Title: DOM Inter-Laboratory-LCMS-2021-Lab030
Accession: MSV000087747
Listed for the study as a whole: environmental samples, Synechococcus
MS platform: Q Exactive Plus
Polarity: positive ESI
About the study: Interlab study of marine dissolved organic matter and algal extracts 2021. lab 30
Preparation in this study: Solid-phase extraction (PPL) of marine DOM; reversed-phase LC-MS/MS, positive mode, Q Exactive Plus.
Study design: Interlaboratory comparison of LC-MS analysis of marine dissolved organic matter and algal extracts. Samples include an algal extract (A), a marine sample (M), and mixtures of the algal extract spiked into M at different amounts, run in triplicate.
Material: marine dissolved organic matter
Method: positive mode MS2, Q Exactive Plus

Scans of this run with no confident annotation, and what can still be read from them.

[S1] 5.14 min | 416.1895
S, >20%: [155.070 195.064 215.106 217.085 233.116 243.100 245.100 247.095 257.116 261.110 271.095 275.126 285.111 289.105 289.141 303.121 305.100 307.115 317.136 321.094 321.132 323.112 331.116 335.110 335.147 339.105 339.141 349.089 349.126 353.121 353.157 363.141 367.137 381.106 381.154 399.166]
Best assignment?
Ion C19H30NO9+, likely [M+NH4]+ of C19H26O9; structure open.
Peak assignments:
- 367.137 = C18H23O8+ loss of CH7NO
- 363.141 = C19H23O7+ loss of 2 H2O + NH3
- 353.157 = C18H25O7+ loss of CH5NO2
- 353.121 = C17H21O8+ loss of C2H9NO
- 349.126 = C18H21O7+ loss of CH9NO2
- 339.141 = C17H23O7+ loss of C2H7NO2
- 339.105 = C16H19O8+ loss of C3H11NO
- 335.147 = C18H23O6+ loss of CH7NO3
- 335.110 = C17H19O7+ loss of C2H11NO2
- 331.116 = C18H19O6+ loss of CH11NO3
- 321.132 = C17H21O6+ loss of C2H9NO3
- 321.094 = C16H17O7+ loss of C3H13NO2
- 317.136 = C18H21O5+ loss of CH9NO4
- 307.115 = C16H19O6+ loss of C3H11NO3
- 305.100 = C16H17O6+ loss of C3H13NO3
- 303.121 = C17H19O5+ loss of C2H11NO4
- 289.141 = C17H21O4+ loss of C2H9NO5
- 289.105 = C16H17O5+ loss of C3H13NO4
- 285.111 = C17H17O4+ loss of C2H13NO5
- 275.126 = C16H19O4+ loss of C3H11NO5
- 271.095 = C16H15O4+ loss of C3H15NO5
- 257.116 = C16H17O3+ loss of C3H13NO6
- 245.100 = C11H17O6+ loss of C8H13NO3
- 233.116 = C14H17O3+ loss of C5H13NO6
- 217.085 = C13H13O3+ loss of C6H17NO6
- 215.106 = C14H15O2+
- 195.064 = C10H11O4+
- 155.070 = C8H11O3+

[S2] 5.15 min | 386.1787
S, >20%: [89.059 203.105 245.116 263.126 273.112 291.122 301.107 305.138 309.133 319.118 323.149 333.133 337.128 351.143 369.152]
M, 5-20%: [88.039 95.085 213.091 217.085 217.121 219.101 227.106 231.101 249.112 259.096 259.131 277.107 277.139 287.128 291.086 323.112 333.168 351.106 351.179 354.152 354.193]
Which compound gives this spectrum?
Ion C18H28NO8+, likely [M+NH4]+ of C18H24O8; structure open.

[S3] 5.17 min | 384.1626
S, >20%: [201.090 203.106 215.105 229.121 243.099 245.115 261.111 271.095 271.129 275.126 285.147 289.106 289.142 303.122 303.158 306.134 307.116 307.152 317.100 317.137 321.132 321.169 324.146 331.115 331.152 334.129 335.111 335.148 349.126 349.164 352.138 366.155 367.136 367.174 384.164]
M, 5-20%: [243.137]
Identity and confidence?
Composition C18H26NO8+; not identified further.
Peak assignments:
- 384.164 = precursor
- 367.136 = C18H23O8+ loss of NH3
- 352.138 = C17H22NO7+ loss of CH4O
- 349.126 = C18H21O7+ loss of H2O + NH3
- 335.111 = C17H19O7+ loss of CH7NO
- 331.115 = C18H19O6+ loss of 2 H2O + NH3
- 321.132 = C17H21O6+ loss of CH5NO2
- 317.100 = C17H17O6+ loss of CH9NO2
- 307.152 = C17H23O5+ loss of CH3NO3
- 307.116 = C16H19O6+ loss of C2H7NO2
- 303.122 = C17H19O5+ loss of CH7NO3
- 289.142 = C17H21O4+ loss of CH5NO4
- 289.106 = C16H17O5+ loss of C2H9NO3
- 275.126 = C16H19O4+ loss of C2H7NO4
- 271.095 = C16H15O4+ loss of C2H11NO4
- 261.111 = C15H17O4+ loss of C3H9NO4
- 245.115 = C15H17O3+ loss of C3H9NO5
- 243.137 = C16H19O2+ loss of C2H7NO6
- 243.099 = C15H15O3+ loss of C3H11NO5
- 229.121 = C15H17O2+ loss of C3H9NO6
- 215.105 = C14H15O2+ loss of C4H11NO6
- 203.106 = C13H15O2+ loss of C5H11NO6
- 201.090 = C13H13O2+ loss of C5H13NO6

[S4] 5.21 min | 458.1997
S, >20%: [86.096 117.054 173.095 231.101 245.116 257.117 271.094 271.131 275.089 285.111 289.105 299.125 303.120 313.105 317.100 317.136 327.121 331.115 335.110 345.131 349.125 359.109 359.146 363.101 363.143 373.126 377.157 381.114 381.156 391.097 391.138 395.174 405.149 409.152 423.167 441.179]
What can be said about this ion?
Composition C21H32NO10+; not identified further.

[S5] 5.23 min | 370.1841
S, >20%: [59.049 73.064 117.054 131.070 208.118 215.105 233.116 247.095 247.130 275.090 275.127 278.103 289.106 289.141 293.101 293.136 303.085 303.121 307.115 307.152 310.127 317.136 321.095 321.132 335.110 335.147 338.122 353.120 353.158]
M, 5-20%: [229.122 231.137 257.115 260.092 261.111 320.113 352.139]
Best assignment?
Composition C18H28NO7+; not identified further. This scan alone may not settle the call.
Peak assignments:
- 353.158 = C18H25O7+ loss of NH3
- 335.147 = C18H23O6+ loss of H2O + NH3
- 321.132 = C17H21O6+ loss of CH7NO
- 317.136 = C18H21O5+ loss of 2 H2O + NH3
- 310.127 = C15H20NO6+ loss of C3H8O
- 307.152 = C17H23O5+ loss of CH5NO2
- 307.115 = C16H19O6+ loss of C2H9NO
- 303.121 = C17H19O5+ loss of CH9NO2
- 293.136 = C16H21O5+ loss of C2H7NO2
- 293.101 = C15H17O6+ loss of C3H11NO
- 289.141 = C17H21O4+ loss of CH7NO3
- 289.106 = C16H17O5+ loss of C2H11NO2
- 275.127 = C16H19O4+ loss of C2H9NO3
- 275.090 = C15H15O5+ loss of C3H13NO2
- 261.111 = C15H17O4+ loss of C3H11NO3
- 257.115 = C16H17O3+ loss of C2H11NO4
- 233.116 = C14H17O3+ loss of C4H11NO4
- 231.137 = C15H19O2+ loss of C3H9NO5
- 229.122 = C15H17O2+ loss of C3H11NO5
- 131.070 = C6H11O3+
- 117.054 = C5H9O3+
- 73.064 = C4H9O+
- 59.049 = C3H7O+

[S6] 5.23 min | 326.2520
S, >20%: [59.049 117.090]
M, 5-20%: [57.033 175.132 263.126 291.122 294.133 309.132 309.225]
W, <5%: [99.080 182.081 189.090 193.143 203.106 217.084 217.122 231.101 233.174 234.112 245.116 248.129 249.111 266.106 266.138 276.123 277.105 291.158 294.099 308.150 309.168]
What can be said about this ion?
Likely PPG (5), CC(O)COC(C)COC(C)COC(C)COC(C)CO or a close isomer (C15H32O6, [M+NH4]+).
Ranked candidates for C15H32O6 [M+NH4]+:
- PPG (5), CC(O)COC(C)COC(C)COC(C)COC(C)CO (42%)
- OCCCOCCCOCCCOCCCOCCCO (7%)
- CC(O)COC(C)COCC(C)OCC(C)OCC(C)O (5%)
- CC(O)COCC(C)OC(C)COCC(C)OC(C)CO (4%)
- none of these (42%)
Peak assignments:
- 309.225 = C15H33O6+ loss of NH3
- 175.132 = C9H19O3+ loss of C6H17NO3
- 117.090 = C6H13O2+
- 59.049 = C3H7O+
- 57.033 = C3H5O+

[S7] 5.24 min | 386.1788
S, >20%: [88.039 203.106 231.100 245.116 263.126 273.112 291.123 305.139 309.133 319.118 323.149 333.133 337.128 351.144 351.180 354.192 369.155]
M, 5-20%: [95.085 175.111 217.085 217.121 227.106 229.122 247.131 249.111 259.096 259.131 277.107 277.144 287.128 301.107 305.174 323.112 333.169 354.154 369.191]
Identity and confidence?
Composition C18H28NO8+; not identified further. This scan alone may not settle the call.

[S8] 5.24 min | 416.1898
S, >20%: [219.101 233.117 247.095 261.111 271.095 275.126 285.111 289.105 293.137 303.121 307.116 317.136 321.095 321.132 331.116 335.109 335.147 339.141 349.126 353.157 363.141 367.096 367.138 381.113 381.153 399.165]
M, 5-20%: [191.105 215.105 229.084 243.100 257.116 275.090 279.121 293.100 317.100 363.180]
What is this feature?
Ion C19H30NO9+, likely [M+NH4]+ of C19H26O9; structure open.
Peak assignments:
- 363.141 = C19H23O7+ loss of 2 H2O + NH3
- 353.157 = C18H25O7+ loss of CH5NO2
- 349.126 = C18H21O7+ loss of CH9NO2
- 339.141 = C17H23O7+ loss of C2H7NO2
- 335.147 = C18H23O6+ loss of CH7NO3
- 331.116 = C18H19O6+ loss of CH11NO3
- 321.132 = C17H21O6+ loss of C2H9NO3
- 321.095 = C16H17O7+ loss of C3H13NO2
- 317.136 = C18H21O5+ loss of CH9NO4
- 317.100 = C17H17O6+ loss of C2H13NO3
- 307.116 = C16H19O6+ loss of C3H11NO3
- 303.121 = C17H19O5+ loss of C2H11NO4
- 293.137 = C16H21O5+ loss of C3H9NO4
- 289.105 = C16H17O5+ loss of C3H13NO4
- 285.111 = C17H17O4+ loss of C2H13NO5
- 279.121 = C15H19O5+ loss of C4H11NO4
- 275.126 = C16H19O4+ loss of C3H11NO5
- 271.095 = C16H15O4+ loss of C3H15NO5
- 257.116 = C16H17O3+ loss of C3H13NO6
- 233.117 = C14H17O3+ loss of C5H13NO6
- 219.101 = C13H15O3+ loss of C6H15NO6
- 215.105 = C14H15O2+
- 191.105 = C12H15O2+

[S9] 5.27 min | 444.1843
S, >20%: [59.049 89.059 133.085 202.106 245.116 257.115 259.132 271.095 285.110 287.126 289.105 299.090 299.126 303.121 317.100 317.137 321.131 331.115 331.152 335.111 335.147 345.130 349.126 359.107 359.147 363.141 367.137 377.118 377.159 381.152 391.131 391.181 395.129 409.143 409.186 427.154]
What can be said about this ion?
Composition C20H30NO10+; not identified further.
Peak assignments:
- 391.181 = C17H29NO9+•
- 381.152 = C19H25O8+ loss of CH5NO2
- 367.137 = C18H23O8+ loss of C2H7NO2
- 363.141 = C19H23O7+ loss of CH7NO3
- 349.126 = C18H21O7+ loss of C2H9NO3
- 345.130 = C19H21O6+ loss of CH9NO4
- 335.147 = C18H23O6+ loss of C2H7NO4
- 335.111 = C17H19O7+ loss of C3H11NO3
- 331.152 = C19H23O5+ loss of CH7NO5
- 331.115 = C18H19O6+ loss of C2H11NO4
- 321.131 = C17H21O6+ loss of C3H9NO4
- 317.137 = C18H21O5+ loss of C2H9NO5
- 317.100 = C17H17O6+ loss of C3H13NO4
- 303.121 = C17H19O5+ loss of C3H11NO5
- 299.126 = C18H19O4+ loss of C2H11NO6
- 299.090 = C17H15O5+ loss of C3H15NO5
- 287.126 = C17H19O4+ loss of C3H11NO6
- 285.110 = C17H17O4+ loss of C3H13NO6
- 259.132 = C16H19O3+ loss of C4H11NO7
- 245.116 = C15H17O3+ loss of C5H13NO7
- 202.106 = C9H16NO4+
- 133.085 = C6H13O3+
- 89.059 = C4H9O2+
- 59.049 = C3H7O+

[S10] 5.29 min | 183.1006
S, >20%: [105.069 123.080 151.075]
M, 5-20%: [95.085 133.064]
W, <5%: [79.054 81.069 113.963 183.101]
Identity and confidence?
Ion C10H15O3+, likely [M+H]+ of C10H14O3; structure open.
Peak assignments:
- 183.101 = precursor
- 151.075 = C9H11O2+ loss of CH4O
- 133.064 = C9H9O+ loss of CH6O2
- 123.080 = C8H11O+ loss of C2H4O2
- 105.069 = C8H9+ loss of C2H6O3
- 95.085 = C7H11+ loss of C3H4O3

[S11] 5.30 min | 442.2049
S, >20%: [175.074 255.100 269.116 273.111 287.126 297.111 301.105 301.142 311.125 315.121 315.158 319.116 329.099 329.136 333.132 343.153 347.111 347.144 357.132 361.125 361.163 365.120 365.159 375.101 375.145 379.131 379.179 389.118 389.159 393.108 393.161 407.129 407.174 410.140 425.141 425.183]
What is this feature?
Composition C21H32NO9+; not identified further. This scan alone may not settle the call.

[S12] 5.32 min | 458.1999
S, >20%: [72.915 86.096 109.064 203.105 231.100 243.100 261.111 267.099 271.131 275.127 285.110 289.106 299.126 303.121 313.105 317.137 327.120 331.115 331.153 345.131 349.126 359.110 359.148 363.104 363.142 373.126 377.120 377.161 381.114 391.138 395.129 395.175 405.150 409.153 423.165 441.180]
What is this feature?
Composition C21H32NO10+; not identified further.
Peak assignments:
- 391.138 = C20H23O8+ loss of CH9NO2
- 373.126 = C20H21O7+ loss of CH11NO3
- 363.142 = C19H23O7+ loss of C2H9NO3
- 359.110 = C19H19O7+ loss of C2H13NO3
- 349.126 = C18H21O7+ loss of C3H11NO3
- 345.131 = C19H21O6+ loss of C2H11NO4
- 331.153 = C19H23O5+ loss of C2H9NO5
- 331.115 = C18H19O6+ loss of C3H13NO4
- 327.120 = C19H19O5+ loss of C2H13NO5
- 317.137 = C18H21O5+ loss of C3H11NO5
- 313.105 = C18H17O5+ loss of C3H15NO5
- 299.126 = C18H19O4+ loss of C3H13NO6
- 275.127 = C16H19O4+ loss of C5H13NO6
- 261.111 = C15H17O4+ loss of C6H15NO6
- 243.100 = C15H15O3+
- 231.100 = C14H15O3+
- 203.105 = C13H15O2+
- 109.064 = C7H9O+

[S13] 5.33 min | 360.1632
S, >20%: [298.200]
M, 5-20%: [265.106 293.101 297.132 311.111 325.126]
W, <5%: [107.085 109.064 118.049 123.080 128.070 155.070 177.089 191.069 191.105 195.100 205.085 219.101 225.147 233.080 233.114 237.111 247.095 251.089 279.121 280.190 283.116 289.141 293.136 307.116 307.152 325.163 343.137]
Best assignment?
Ion C16H26NO8+, likely [M+NH4]+ of C16H22O8; structure open. Much of the strong signal is not assigned to this ion.

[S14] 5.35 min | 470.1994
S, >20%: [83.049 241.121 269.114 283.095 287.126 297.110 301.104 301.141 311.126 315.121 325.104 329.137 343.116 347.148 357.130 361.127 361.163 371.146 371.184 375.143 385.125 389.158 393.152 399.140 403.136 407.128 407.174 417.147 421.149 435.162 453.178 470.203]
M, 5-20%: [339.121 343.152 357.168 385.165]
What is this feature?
Neutral losses: H2O + NH3 to 435.162. By mass alone: 83.049 C5H7O+.

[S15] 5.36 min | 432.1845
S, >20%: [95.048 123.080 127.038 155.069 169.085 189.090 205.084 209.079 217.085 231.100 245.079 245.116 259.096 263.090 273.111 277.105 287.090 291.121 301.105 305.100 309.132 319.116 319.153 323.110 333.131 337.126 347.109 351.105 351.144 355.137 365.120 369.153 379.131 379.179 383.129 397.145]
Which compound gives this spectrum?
Ion C19H30NO10+, likely [M+NH4]+ of C19H26O10; structure open.
Peak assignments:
- 369.153 = C18H25O8+ loss of CH5NO2
- 365.120 = C18H21O8+ loss of CH9NO2
- 355.137 = C17H23O8+ loss of C2H7NO2
- 351.105 = C17H19O8+ loss of C2H11NO2
- 337.126 = C17H21O7+ loss of C2H9NO3
- 333.131 = C18H21O6+ loss of CH9NO4
- 323.110 = C16H19O7+ loss of C3H11NO3
- 319.153 = C18H23O5+ loss of CH7NO5
- 319.116 = C17H19O6+ loss of C2H11NO4
- 309.132 = C16H21O6+ loss of C3H9NO4
- 305.100 = C16H17O6+ loss of C3H13NO4
- 301.105 = C17H17O5+ loss of C2H13NO5
- 291.121 = C16H19O5+ loss of C3H11NO5
- 287.090 = C16H15O5+ loss of C3H15NO5
- 273.111 = C16H17O4+ loss of C3H13NO6
- 231.100 = C14H15O3+
- 217.085 = C13H13O3+
- 209.079 = C11H13O4+
- 205.084 = C12H13O3+
- 189.090 = C12H13O2+
- 169.085 = C9H13O3+
- 155.069 = C8H11O3+
- 127.038 = C6H7O3+
- 123.080 = C8H11O+
- 95.048 = C6H7O+

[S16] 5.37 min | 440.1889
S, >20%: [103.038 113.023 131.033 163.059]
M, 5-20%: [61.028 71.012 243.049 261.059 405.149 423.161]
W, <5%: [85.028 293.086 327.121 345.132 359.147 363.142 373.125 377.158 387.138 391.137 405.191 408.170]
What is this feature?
Ion C21H30NO9+, likely [M+NH4]+ of C21H26O9; structure open. This scan alone may not settle the call.
Peak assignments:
- 261.059 = C10H13O8+ loss of C11H17NO
- 243.049 = C10H11O7+ loss of C11H19NO2
- 163.059 = C6H11O5+
- 131.033 = C5H7O4+
- 113.023 = C5H5O3+
- 103.038 = C4H7O3+
- 71.012 = C3H3O2+
- 61.028 = C2H5O2+
